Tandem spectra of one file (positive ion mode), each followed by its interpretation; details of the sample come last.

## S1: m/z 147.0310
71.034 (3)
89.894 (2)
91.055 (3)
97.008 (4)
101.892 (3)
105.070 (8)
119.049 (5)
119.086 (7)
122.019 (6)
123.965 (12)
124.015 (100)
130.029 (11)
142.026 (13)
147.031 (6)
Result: No confident match or formula. Retention time: 5.6 min.

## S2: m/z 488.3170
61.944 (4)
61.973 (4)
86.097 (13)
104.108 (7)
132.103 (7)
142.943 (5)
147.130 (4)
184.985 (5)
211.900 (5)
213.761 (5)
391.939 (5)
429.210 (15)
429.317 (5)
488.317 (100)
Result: Best ion formula, uncertain: C27H47NNaO3S+. This ion alone may not settle the call. Retention time: 5.4 min.

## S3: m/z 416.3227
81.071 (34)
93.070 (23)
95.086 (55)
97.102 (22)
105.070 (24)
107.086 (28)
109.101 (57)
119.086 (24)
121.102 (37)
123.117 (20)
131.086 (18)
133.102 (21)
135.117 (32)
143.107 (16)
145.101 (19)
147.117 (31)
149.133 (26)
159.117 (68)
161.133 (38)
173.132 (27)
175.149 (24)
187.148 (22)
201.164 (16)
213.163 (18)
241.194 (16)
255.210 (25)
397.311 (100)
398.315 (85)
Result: Best ion formula, uncertain: C27H43O3+. What was isolated is the M+1 isotope of that ion. Retention time: 5.4 min.

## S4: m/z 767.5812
81.071 (7) C6H9+
95.086 (6) C7H11+
107.086 (4) C8H11+
109.102 (5) C8H13+
121.101 (6) C9H13+
133.101 (4)
135.117 (9) C10H15+
147.117 (6) C11H15+
149.133 (8) C11H17+
161.133 (6) C12H17+
163.148 (4) C12H19+
175.148 (6) C13H19+
181.122 (4)
189.164 (5) C14H21+
195.138 (8) C12H19O2+
201.164 (4)
203.180 (3)
215.179 (9) C16H23+
221.154 (6) C14H21O2+
229.195 (5) C17H25+
243.211 (5) C18H27+
247.170 (5) C16H23O2+
261.185 (4)
275.201 (5) C18H27O2+
321.258 (7) C24H33+
339.268 (13) C24H35O+
357.279 (100) C24H37O2+
358.282 (12)
Result: Tentatively CC(CCC(=O)OC1CCC2(C)C(CCC3C2CC(O)C2(C)C(C(C)CCC(=O)O)CCC32)C1)C1CCC2C3CCC4CC(O)CCC4(C)C3CC(O)C12C or a related isomer (C48H78O7, [M+H]+). Class: Steroids and steroid derivatives. Retention time: 5.8 min.

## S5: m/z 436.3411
51.026 (64)
95.086 (86) C7H11+
105.070 (100) C8H9+
109.102 (65) C8H13+
137.996 (84)
309.260 (91)
355.263 (100) C24H35O2+ (C2H11NO2 lost)
383.044 (90)
Result: Best ion formula, uncertain: C26H46NO4+. Retention time: 5.4 min.
Ranked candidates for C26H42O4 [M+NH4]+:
0.30 Maxacalcitol, C=C1C(=CC=C2CCCC3(C)C2CCC3C(C)OCCC(C)(C)O)CC(O)CC1O
0.70 not listed

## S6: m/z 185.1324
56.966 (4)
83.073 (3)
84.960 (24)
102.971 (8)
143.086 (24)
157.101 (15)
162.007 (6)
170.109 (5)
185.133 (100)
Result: Best ion formula, uncertain: C14H17+. This scan alone may not settle the call. Retention time: 5.4 min.

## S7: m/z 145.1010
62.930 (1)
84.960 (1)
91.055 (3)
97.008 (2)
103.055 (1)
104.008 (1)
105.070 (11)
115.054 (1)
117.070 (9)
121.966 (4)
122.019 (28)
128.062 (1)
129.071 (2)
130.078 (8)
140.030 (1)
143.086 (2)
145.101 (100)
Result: Ion formula C11H13+; adduct and structure open. Retention time: 5.4 min.

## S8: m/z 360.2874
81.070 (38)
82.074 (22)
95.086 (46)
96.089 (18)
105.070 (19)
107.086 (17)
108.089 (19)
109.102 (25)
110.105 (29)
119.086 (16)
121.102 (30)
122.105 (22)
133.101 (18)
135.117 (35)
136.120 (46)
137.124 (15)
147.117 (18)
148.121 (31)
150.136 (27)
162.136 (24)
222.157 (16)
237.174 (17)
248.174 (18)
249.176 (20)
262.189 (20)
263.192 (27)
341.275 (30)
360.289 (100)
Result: Fragments with one fitting formula: 147.117 C11H15+, 135.117 C10H15+, 133.101 C10H13+, 121.102 C9H13+, 119.086 C9H11+, 109.102 C8H13+, 107.086 C8H11+, 105.070 C8H9+, 95.086 C7H11+, 81.070 C6H9+. Retention time: 5.4 min.

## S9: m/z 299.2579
55.055 (9) C4H7+
57.034 (28) C3H5O+
57.071 (72) C4H9+
67.055 (11) C5H7+
69.071 (40) C5H9+
71.086 (57) C5H11+
75.966 (6)
81.071 (32) C6H9+
83.086 (22) C6H11+
85.065 (7) C5H9O+
85.102 (38) C6H13+
89.061 (7)
95.086 (52) C7H11+
97.102 (18) C7H13+
109.102 (24) C8H13+ (C10H22O3 lost)
111.117 (11) C8H15+ (C10H20O3 lost)
123.117 (20) C9H15+ (C9H20O3 lost)
243.233 (10) C15H31O2+ (C3H4O lost)
259.079 (7)
299.258 (100) precursor
Result: Tentatively the lipid MG 15:0 (C18H36O4, [M+H-H2O]+). Retention time: 5.7 min.

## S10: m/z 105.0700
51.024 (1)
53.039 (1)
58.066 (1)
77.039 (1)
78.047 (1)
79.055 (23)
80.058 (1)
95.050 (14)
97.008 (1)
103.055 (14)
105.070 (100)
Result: Ion formula C8H9+; adduct and structure open. Retention time: 5.8 min.

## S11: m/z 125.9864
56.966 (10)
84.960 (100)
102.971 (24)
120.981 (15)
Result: Probably not a sample metabolite as such: calcium adduct ion, CaC3H4NO2+. Retention time: 5.5 min.

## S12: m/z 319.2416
81.071 (7) C6H9+
93.070 (2) C7H9+
95.086 (7) C7H11+
105.070 (2) C8H9+
107.086 (3) C8H11+
109.101 (2) C8H13+
119.086 (6) C9H11+
121.102 (1) C9H13+ (C15H18 lost)
143.085 (2) C11H11+ (C13H20 lost)
157.102 (3) C12H13+ (C12H18 lost)
159.117 (2) C12H15+ (C12H16 lost)
171.116 (7) C13H15+ (C11H16 lost)
195.117 (2) C15H15+ (C9H16 lost)
197.132 (2) C15H17+ (C9H14 lost)
199.148 (2) C15H19+ (C9H12 lost)
209.133 (11) C16H17+ (C8H14 lost)
211.148 (8) C16H19+ (C8H12 lost)
223.148 (8) C17H19+ (C7H12 lost)
224.154 (1)
225.164 (5) C17H21+ (C7H10 lost)
227.179 (3) C17H23+ (C7H8 lost)
237.164 (5) C18H21+ (C6H10 lost)
239.179 (3) C18H23+ (C6H8 lost)
249.163 (3)
251.181 (2)
263.179 (9)
277.194 (4)
319.242 (100) precursor
Result: Best ion formula, uncertain: C24H31+. This scan alone may not settle the call. Retention time: 5.4 min.

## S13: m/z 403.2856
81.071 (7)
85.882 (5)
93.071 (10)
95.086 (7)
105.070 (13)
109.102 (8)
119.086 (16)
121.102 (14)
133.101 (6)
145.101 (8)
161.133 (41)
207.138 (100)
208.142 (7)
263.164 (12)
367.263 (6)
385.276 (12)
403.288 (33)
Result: Mass differences fit H2O to 385.276. Fragments with one fitting formula: 161.133 C12H17+, 133.101 C10H13+, 121.102 C9H13+, 119.086 C9H11+, 105.070 C8H9+, 95.086 C7H11+, 93.071 C7H9+. Retention time: 5.3 min.

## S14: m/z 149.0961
66.074 (5)
67.936 (8)
79.055 (8) C6H7+ (C4H6O lost)
89.933 (4)
91.055 (7) C7H7+ (C3H6O lost)
93.070 (23) C7H9+ (C3H4O lost)
105.070 (6) C8H9+ (C2H4O lost)
105.965 (4)
107.086 (13) C8H11+ (C2H2O lost)
121.029 (42)
121.102 (19) C9H13+ (CO lost)
149.096 (100) precursor
Result: Ion formula C10H13O+; adduct and structure open. Retention time: 5.6 min.

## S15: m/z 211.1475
56.965 (5)
67.055 (5) C5H7+ (C11H12 lost)
95.086 (6) C7H11+ (C9H8 lost)
119.086 (6) C9H11+ (C7H8 lost)
122.118 (5)
155.086 (7) C12H11+ (C4H8 lost)
168.081 (4)
169.101 (29) C13H13+ (C3H6 lost)
177.086 (20)
182.108 (6) C14H14+•
183.117 (5) C14H15+ (C2H4 lost)
189.044 (6)
196.125 (16) C15H16+•
197.102 (11)
198.110 (5)
200.111 (5)
211.148 (100) precursor
Result: Ion formula C16H19+; adduct and structure open. This scan alone may not settle the call. Retention time: 5.8 min.

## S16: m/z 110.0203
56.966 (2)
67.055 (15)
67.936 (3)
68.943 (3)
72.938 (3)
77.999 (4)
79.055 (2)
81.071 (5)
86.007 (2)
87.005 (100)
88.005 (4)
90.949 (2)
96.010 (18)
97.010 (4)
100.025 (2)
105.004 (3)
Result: Probably not a sample metabolite as such: magnesium adduct ion, MgC2H4N3O+. This scan alone may not settle the call. Retention time: 5.5 min.

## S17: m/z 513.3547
63.944 (5)
66.977 (4)
105.851 (4)
223.105 (4)
289.180 (6) C18H25O3+
345.242 (6) C20H34NaO3+ (C10H16O2 lost)
360.299 (5)
361.235 (11) C20H34NaO4+ (C10H16O lost)
513.356 (100) precursor
Result: C30H50NaO5+; most likely C30H50O5 as [M+Na]+. No structure assigned. Retention time: 5.5 min.

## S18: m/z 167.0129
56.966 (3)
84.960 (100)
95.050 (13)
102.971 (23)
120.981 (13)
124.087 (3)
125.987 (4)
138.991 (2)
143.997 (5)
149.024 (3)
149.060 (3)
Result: Likely inorganic or metal-containing ion. Retention time: 5.6 min.

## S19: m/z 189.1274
66.946 (4)
95.086 (5) C7H11+ (C6H6O lost)
96.039 (5)
101.983 (5)
105.123 (5)
133.102 (8) C10H13+ (C3H4O lost)
149.023 (7)
174.104 (18) C12H14O+•
189.128 (100) precursor
Result: C13H17O+; most likely C13H16O as [M+H]+. No structure assigned. Retention time: 5.6 min.
Ranked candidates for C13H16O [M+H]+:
0.22 6,7,8-trimethyl-3,4-dihydro-1H-naphthalen-2-one, Cc1cc2c(c(C)c1C)CC(=O)CC2
0.14 7-methyl-1-propylidene-5,6-dihydro-4H-inden-2-one, CCC=C1C(=O)C=C2CCCC(C)=C21
0.09 1-(2,3,4,5-tetramethylphenyl)prop-2-en-1-one, C=CC(=O)c1cc(C)c(C)c(C)c1C
0.55 not listed

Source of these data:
Organism: Rattus norvegicus
Acquired on: Q Exactive
Preparation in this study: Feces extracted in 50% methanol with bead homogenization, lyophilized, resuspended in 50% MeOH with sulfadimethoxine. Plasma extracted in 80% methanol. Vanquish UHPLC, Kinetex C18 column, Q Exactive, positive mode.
Sample: sleep: ad libitum; strain: Sprague Dawley; latitude and longitude as deposited: 42.06 N, 87.67 W; treatment: prebiotic diet (GOS and polydextrose); extract: methanol-water methanol-water (1:1); time: time point 4; method: C18 reverse phase, positive mode, Q Exactive; material: feces
Study: ONR Primary - Stool and Plasma
Repository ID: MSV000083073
